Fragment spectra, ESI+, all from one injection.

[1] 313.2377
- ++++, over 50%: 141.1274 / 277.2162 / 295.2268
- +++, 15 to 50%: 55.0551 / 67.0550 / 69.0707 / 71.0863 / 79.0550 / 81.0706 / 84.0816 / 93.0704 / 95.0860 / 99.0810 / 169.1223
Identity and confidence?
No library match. Formula: undetermined. Losses from the precursor: H2O to 295.2268, 2 H2O to 277.2162. Low-mass fragments fit 169.1223 C10H17O2+, 141.1274 C9H17O+, 99.0810 C6H11O+, 95.0860 C7H11+, 93.0704 C7H9+. CE 27.5.

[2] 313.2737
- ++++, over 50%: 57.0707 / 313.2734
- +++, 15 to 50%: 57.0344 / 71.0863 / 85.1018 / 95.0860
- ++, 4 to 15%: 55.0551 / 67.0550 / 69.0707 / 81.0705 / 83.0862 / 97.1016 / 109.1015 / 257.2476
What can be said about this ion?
Likely the lipid MG 16:0 (C19H38O4, [M+H-H2O]+). CE 27.5.
Peaks: 313.2734: C19H37O3+ (precursor); 257.2476: C16H33O2+ (C3H4O lost); 109.1015: C8H13+; 97.1016: C7H13+; 95.0860: C7H11+; 85.1018: C6H13+; 83.0862: C6H11+; 81.0705: C6H9+; 71.0863: C5H11+; 69.0707: C5H9+; 67.0550: C5H7+; 57.0707: C4H9+; 57.0344: C3H5O+; 55.0551: C4H7+

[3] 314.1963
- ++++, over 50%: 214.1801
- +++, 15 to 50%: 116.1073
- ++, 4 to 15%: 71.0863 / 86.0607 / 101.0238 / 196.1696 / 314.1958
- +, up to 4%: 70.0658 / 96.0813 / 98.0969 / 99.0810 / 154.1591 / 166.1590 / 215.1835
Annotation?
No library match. Formula candidates: C16H28NO5+ (score 0.83, explains 84%). If C16H28NO5+: main product ions: 214.1801 C12H24NO2+, 196.1696 C12H22NO+, 116.1073 C6H14NO+, 101.0238 C4H5O3+, 86.0607 C4H8NO+, 71.0863 C5H11+. CE 27.5.

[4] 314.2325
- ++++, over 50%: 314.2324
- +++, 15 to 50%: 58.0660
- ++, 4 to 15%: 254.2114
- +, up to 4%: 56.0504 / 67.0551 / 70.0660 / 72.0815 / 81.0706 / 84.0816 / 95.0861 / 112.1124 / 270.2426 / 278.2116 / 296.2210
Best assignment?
Tentative composition C17H32NO4+. CE 27.5.
Peaks: 314.2324: C17H32NO4+ (precursor); 278.2116: C17H28NO2+ (2 H2O lost); 270.2426: C16H32NO2+ (CO2 lost); 254.2114: C15H28NO2+ (C2H4O2 lost); 112.1124: C7H14N+; 95.0861: C7H11+; 84.0816: C5H10N+; 81.0706: C6H9+; 72.0815: C4H10N+; 70.0660: C4H8N+; 67.0551: C5H7+; 58.0660: C3H8N+; 56.0504: C3H6N+

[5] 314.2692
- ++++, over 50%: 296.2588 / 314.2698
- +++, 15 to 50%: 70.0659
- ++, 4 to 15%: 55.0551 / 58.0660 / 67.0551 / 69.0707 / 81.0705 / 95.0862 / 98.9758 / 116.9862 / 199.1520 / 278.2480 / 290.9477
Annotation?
Ion C18H36NO3+, likely [M+H]+ of C18H35NO3; structure open. CE 27.5.
Candidates for C18H35NO3 [M+H]+, with the chance of each: CC1NC(CCCCCCCCCCCC(=O)O)CCC1O, p=41%; Prosopinine, CCC(=O)CCCCCCCCCC1CCC(O)C(CO)N1, p=6%; CC(=O)C(CO)CCCCCCCCC1CCC(O)C(C)N1 (in silico), p=3%; other, p=50%
Peaks: 314.2698: C18H36NO3+ (precursor); 296.2588: C18H34NO2+ (H2O lost); 278.2480: C18H32NO+ (2 H2O lost); 95.0862: C7H11+; 81.0705: C6H9+; 70.0659: C4H8N+; 69.0707: C5H9+; 67.0551: C5H7+; 58.0660: C3H8N+; 55.0551: C4H7+

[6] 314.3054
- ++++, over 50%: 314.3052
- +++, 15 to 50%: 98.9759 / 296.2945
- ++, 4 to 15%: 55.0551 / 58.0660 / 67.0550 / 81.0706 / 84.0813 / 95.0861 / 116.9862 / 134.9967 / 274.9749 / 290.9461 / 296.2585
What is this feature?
Ion C19H40NO2+, likely [M+H]+ of C19H39NO2; structure open. CE 27.5.

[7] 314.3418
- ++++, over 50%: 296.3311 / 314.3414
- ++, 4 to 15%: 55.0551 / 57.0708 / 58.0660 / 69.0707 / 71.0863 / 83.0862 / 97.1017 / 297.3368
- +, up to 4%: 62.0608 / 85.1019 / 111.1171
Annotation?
Tentatively the lipid SPB 20:0;O (C20H43NO, [M+H]+). CE 27.5.
Peaks: 314.3414: C20H44NO+ (precursor); 296.3311: C20H42N+ (H2O lost); 97.1017: C7H13+; 83.0862: C6H11+; 71.0863: C5H11+; 69.0707: C5H9+; 58.0660: C3H8N+; 57.0708: C4H9+; 55.0551: C4H7+

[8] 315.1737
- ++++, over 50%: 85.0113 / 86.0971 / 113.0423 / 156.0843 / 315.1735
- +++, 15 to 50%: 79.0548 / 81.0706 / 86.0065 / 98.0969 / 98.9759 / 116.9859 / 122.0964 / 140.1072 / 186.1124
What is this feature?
Ion C15H27N2O3S+, likely [M+H]+ of C15H26N2O3S; structure open. CE 27.5.
Peaks: 315.1735: C15H27N2O3S+ (precursor); 186.1124: C9H16NO3+; 156.0843: C8H14NS+; 140.1072: C8H14NO+; 122.0964: C8H12N+; 113.0423: C6H9S+; 98.0969: C6H12N+; 86.0971: C5H12N+; 86.0065: C3H4NS+; 85.0113: C4H5S+; 81.0706: C6H9+; 79.0548: C6H7+

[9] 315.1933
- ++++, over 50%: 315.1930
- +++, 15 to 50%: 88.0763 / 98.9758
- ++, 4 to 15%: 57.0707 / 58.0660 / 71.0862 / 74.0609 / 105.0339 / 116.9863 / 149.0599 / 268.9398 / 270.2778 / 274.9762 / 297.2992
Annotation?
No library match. Formula: undetermined. Low-mass fragments fit 88.0763 C4H10NO+. CE 27.5.

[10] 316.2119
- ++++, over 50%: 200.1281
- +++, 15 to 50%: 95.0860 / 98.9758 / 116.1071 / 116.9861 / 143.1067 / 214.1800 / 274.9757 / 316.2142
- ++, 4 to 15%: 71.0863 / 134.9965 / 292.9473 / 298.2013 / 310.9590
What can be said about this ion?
Ion C16H30NO5+, likely [M+H]+ of C16H29NO5; structure open. CE 27.5.
Peaks: 316.2142: C16H30NO5+ (precursor); 298.2013: C16H28NO4+ (H2O lost); 214.1800: C12H24NO2+; 200.1281: C10H18NO3+; 143.1067: C8H15O2+; 116.1071: C6H14NO+; 95.0860: C7H11+; 71.0863: C5H11+

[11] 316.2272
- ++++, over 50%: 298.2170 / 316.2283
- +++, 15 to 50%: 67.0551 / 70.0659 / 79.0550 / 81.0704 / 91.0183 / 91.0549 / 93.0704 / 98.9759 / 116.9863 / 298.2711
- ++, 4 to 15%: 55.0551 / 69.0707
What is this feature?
Ion C20H30NO2+, likely [M+H]+ of C20H29NO2; structure open. CE 27.5.
Candidates for C20H29NO2 [M+H]+, with the chance of each: CC1CCC2C(CC3CC2(O)C2=CC(=O)C4CCCCC4C23)N1, p=13%; O=C(O)CCCCCCCCCCCc1c[nH]c2ccccc12 (in silico), p=4%; other, p=83%
Peaks: 316.2283: C20H30NO2+ (precursor); 298.2170: C20H28NO+ (H2O lost); 93.0704: C7H9+; 91.0549: C7H7+; 81.0704: C6H9+; 79.0550: C6H7+; 70.0659: C4H8N+; 69.0707: C5H9+; 67.0551: C5H7+; 55.0551: C4H7+

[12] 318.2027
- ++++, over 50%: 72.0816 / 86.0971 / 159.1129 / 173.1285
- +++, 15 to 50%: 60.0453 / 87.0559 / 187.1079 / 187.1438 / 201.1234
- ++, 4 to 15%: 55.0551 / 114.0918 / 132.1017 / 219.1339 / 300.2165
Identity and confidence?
[M+H]+ of C14H27N3O5; a weak lead is Ser-Val-Leu, CC(C)CC(NC(=O)C(NC(=O)C(N)CO)C(C)C)C(=O)O or something close to it. Likely class: Carboxylic acids and derivatives. CE 27.5.
Candidates for C14H27N3O5 [M+H]+, with the chance of each: Ser-Val-Ile, CCC(C)C(NC(=O)C(NC(=O)C(N)CO)C(C)C)C(=O)O, p=20%; Ser-Val-Leu, CC(C)CC(NC(=O)C(NC(=O)C(N)CO)C(C)C)C(=O)O, p=15%; Ser-Leu-Val, CC(C)CC(NC(=O)C(N)CO)C(=O)NC(C(=O)O)C(C)C, p=7%; other, p=58%
Peaks: 219.1339: C9H19N2O4+ (C5H9NO lost); 201.1234: C9H17N2O3+; 187.1438: C9H19N2O2+; 187.1079: C8H15N2O3+; 173.1285: C8H17N2O2+; 159.1129: C7H15N2O2+; 132.1017: C6H14NO2+; 114.0918: C6H12NO+; 87.0559: C3H7N2O+; 86.0971: C5H12N+; 72.0816: C4H10N+; 60.0453: C2H6NO+; 55.0551: C4H7+

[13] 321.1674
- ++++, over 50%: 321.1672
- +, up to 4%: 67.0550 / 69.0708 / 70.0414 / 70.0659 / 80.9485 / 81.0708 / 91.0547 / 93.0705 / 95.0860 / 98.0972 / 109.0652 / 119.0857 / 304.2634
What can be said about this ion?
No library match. Formula: undetermined. Low-mass fragments fit 119.0857 C9H11+, 109.0652 C7H9O+, 95.0860 C7H11+, 93.0705 C7H9+, 91.0547 C7H7+. Possible markers: 91.0547 (benzyl or tropylium). CE 27.5.

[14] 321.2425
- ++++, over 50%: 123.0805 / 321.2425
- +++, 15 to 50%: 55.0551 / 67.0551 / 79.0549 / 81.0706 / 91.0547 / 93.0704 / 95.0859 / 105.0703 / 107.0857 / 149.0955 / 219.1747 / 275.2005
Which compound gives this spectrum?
Ion C20H33O3+, likely [M+H]+ of C20H32O3; structure open. CE 27.5.
Candidates for C20H32O3 [M+H]+, with the chance of each: 12,15-Epoxy-13,14-dimethyloctadeca-12,14,16-trienoic acid, CC=Cc1oc(CCCCCCCCCCC(=O)O)c(C)c1C, p=8%; CC1=CC(=O)CC2C1(C)CCC(C)C2(C)CCC(C)CC(=O)O, p=4%; other, p=88%
Peaks: 321.2425: C20H33O3+ (precursor); 275.2005: C18H27O2+ (C2H6O lost); 219.1747: C15H23O+; 149.0955: C10H13O+; 123.0805: C8H11O+; 107.0857: C8H11+; 105.0703: C8H9+; 95.0859: C7H11+; 93.0704: C7H9+; 91.0547: C7H7+; 81.0706: C6H9+; 79.0549: C6H7+; 67.0551: C5H7+; 55.0551: C4H7+

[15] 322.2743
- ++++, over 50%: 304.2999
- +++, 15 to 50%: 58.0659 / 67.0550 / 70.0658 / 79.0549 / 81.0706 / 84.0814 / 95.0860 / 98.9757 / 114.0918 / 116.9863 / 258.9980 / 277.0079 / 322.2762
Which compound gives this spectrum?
Composition C20H36NO2+; not identified further. CE 27.5.
Peaks: 322.2762: C20H36NO2+ (precursor); 114.0918: C6H12NO+; 95.0860: C7H11+; 84.0814: C5H10N+; 81.0706: C6H9+; 79.0549: C6H7+; 70.0658: C4H8N+; 67.0550: C5H7+; 58.0659: C3H8N+

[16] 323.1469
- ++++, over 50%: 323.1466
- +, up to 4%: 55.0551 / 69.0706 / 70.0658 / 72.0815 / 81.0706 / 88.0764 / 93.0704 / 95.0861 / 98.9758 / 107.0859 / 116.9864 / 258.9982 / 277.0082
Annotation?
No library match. Formula: undetermined. Low-mass fragments fit 107.0859 C8H11+, 95.0861 C7H11+, 93.0704 C7H9+. CE 27.5.

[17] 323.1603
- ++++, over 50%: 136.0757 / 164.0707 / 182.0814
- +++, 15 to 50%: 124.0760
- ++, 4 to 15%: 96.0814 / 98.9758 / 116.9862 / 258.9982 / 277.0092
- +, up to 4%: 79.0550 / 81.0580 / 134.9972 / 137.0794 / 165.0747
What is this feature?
Tentative composition C16H23N2O5+. CE 27.5.
Peaks: 182.0814: C9H12NO3+; 164.0707: C9H10NO2+; 136.0757: C8H10NO+; 124.0760: C7H10NO+; 96.0814: C6H10N+

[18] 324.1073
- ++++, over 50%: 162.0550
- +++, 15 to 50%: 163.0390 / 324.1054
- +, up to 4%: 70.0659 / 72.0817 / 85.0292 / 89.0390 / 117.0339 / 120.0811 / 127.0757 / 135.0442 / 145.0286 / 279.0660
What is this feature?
Ion C15H18NO7+, likely [M+H]+ of C15H17NO7; structure open. CE 27.5.
Peaks: 324.1054: C15H18NO7+ (precursor); 163.0390: C9H7O3+; 162.0550: C9H8NO2+

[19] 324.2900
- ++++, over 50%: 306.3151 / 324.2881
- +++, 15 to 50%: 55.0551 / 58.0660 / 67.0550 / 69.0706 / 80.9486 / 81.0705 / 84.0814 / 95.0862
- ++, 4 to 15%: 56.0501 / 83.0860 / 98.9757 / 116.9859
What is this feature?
Composition C20H38NO2+; not identified further. CE 27.5.
Peaks: 324.2881: C20H38NO2+ (precursor); 95.0862: C7H11+; 84.0814: C5H10N+; 83.0860: C6H11+; 81.0705: C6H9+; 69.0706: C5H9+; 67.0550: C5H7+; 58.0660: C3H8N+; 56.0501: C3H6N+; 55.0551: C4H7+

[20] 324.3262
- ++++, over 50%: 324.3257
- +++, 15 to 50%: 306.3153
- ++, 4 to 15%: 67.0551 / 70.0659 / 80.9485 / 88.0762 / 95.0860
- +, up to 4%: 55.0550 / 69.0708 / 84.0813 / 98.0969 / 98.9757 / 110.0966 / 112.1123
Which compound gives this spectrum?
Ion C21H42NO+, likely [M+H]+ of C21H41NO; structure open. CE 27.5.
Peaks: 324.3257: C21H42NO+ (precursor); 306.3153: C21H40N+ (H2O lost); 112.1123: C7H14N+; 110.0966: C7H12N+; 98.0969: C6H12N+; 95.0860: C7H11+; 88.0762: C4H10NO+; 84.0813: C5H10N+; 70.0659: C4H8N+; 69.0708: C5H9+; 67.0551: C5H7+; 55.0550: C4H7+

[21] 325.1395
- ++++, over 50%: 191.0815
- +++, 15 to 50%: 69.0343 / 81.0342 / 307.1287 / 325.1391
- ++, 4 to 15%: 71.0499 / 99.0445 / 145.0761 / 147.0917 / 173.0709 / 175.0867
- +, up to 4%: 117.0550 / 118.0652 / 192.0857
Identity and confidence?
[M+H]+ of C15H20N2O6, probably Quinoxalinedione + 2Methyl +, Cc1cc2[nH]c(=O)c(=O)n(CC(O)C(O)C(O)CO)c2cc1C. CE 27.5.
Candidates for C15H20N2O6 [M+H]+, with the chance of each: Quinoxalinedione + 2Methyl +, Cc1cc2[nH]c(=O)c(=O)n(CC(O)C(O)C(O)CO)c2cc1C, p=84%; other, p=16%
Peaks: 325.1391: C15H21N2O6+ (precursor); 307.1287: C15H19N2O5+ (H2O lost); 191.0815: C10H11N2O2+ from *n1c(=O)c(=O)[nH]c2cc(C)c(C)cc21; 175.0867: C10H11N2O+; 173.0709: C10H9N2O+; 147.0917: C9H11N2+; 145.0761: C9H9N2+; 99.0445: C5H7O2+; 81.0342: C5H5O+; 71.0499: C4H7O+; 69.0343: C4H5O+

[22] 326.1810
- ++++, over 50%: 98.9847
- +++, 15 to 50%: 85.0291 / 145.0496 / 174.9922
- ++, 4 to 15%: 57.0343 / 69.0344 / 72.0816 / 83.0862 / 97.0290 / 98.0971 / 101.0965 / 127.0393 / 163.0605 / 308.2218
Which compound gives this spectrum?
Ion C13H28NO8+, likely [M+NH4]+ of C13H24O8; structure open. CE 27.5.

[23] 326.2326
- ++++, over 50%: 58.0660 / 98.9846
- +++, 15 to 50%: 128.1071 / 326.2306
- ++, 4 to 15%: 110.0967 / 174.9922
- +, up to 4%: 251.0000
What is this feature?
Ion C18H32NO4+, likely [M+H]+ of C18H31NO4; structure open. CE 27.5.
Candidates for C18H31NO4 [M+H]+, with the chance of each: Bisoprolol, CC(C)NCC(O)COc1ccc(COCCOC(C)C)cc1, p=38%; other, p=62%
Peaks: 326.2306: C18H32NO4+ (precursor); 128.1071: C7H14NO+; 110.0967: C7H12N+; 58.0660: C3H8N+

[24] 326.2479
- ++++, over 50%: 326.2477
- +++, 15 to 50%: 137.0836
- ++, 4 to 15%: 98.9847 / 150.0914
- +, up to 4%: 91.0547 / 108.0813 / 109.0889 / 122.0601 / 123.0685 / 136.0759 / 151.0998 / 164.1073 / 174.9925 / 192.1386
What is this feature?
Ion C22H32NO+, likely [M+H]+ of C22H31NO; structure open. CE 27.5.
Peaks: 326.2477: C22H32NO+ (precursor); 192.1386: C12H18NO+; 164.1073: C10H14NO+; 150.0914: C9H12NO+; 137.0836: C8H11NO+•; 108.0813: C7H10N+; 91.0547: C7H7+

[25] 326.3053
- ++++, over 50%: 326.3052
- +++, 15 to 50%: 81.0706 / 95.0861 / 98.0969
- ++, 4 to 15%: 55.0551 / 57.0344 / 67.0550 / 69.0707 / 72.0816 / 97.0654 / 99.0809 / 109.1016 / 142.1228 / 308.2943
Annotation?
Ion C20H40NO2+, likely [M+H]+ of C20H39NO2; structure open. CE 27.5.
Peaks: 326.3052: C20H40NO2+ (precursor); 308.2943: C20H38NO+ (H2O lost); 142.1228: C8H16NO+; 109.1016: C8H13+; 99.0809: C6H11O+; 98.0969: C6H12N+; 97.0654: C6H9O+; 95.0861: C7H11+; 81.0706: C6H9+; 72.0816: C4H10N+; 69.0707: C5H9+; 67.0550: C5H7+; 57.0344: C3H5O+; 55.0551: C4H7+

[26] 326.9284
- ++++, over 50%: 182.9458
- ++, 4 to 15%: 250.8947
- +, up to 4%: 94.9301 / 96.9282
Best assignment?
Likely inorganic or metal-containing ion. CE 27.5.

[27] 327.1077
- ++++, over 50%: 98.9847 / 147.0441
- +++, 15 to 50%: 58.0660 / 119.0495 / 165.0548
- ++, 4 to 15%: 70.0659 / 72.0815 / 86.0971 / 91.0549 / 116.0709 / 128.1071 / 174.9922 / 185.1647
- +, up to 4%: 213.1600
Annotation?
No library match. Formula: undetermined. Losses from the precursor: C6H10O5 to 165.0548, C6H12O6 to 147.0441. Low-mass fragments fit 116.0709 C5H10NO2+, 91.0549 C7H7+. CE 27.5.

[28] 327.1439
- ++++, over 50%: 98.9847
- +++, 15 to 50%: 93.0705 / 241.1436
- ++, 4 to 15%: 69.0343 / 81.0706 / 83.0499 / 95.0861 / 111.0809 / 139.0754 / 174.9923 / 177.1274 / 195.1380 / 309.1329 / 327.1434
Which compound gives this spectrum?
Tentative composition C16H23O7+. Much of the strong signal is not assigned to this ion. CE 27.5.

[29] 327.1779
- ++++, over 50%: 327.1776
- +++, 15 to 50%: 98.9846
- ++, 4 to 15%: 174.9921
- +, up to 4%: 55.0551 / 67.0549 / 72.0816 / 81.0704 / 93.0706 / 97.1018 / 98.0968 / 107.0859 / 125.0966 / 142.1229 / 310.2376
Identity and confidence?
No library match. Formula: undetermined. Low-mass fragments fit 125.0966 C8H13O+, 98.0968 C6H12N+, 97.1018 C7H13+. CE 27.5.

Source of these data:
Study organism: Pinellia ternata
Mass spectrometer: Q Exactive
Dataset: Reference metabolome of Pinellia ternata, several tissues, redundant spectra removed
